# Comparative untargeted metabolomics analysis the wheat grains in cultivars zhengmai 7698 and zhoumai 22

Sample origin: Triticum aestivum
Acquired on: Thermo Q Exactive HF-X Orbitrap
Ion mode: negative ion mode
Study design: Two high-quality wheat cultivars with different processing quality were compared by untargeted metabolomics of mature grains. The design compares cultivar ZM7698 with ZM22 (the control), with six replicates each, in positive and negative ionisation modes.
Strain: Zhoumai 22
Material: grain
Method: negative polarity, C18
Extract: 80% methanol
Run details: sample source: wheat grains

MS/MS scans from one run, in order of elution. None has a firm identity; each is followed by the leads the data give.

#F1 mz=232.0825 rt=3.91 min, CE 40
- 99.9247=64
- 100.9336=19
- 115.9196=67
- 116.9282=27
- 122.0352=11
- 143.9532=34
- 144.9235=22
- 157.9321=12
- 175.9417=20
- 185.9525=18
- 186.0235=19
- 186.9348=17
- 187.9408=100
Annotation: Likely inorganic or metal-containing ion. The spectrum may be mixed.

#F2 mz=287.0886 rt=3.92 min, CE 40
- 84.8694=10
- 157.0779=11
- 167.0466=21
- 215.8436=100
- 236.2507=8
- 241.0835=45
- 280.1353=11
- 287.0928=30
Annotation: Best ion formula, uncertain: C11H15N2O7-. This scan alone may not settle the call. Much of the strong signal is not assigned to this ion.

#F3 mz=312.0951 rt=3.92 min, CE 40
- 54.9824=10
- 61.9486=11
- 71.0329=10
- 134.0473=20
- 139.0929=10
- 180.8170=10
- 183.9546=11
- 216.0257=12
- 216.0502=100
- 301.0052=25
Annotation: Best ion formula, uncertain: C11H14N5O6-. This scan alone may not settle the call.
Peak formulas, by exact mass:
  216.0257 C6H6N3O6- loss of C5H8N2
  216.0502 C8H10NO6- loss of C3H4N4
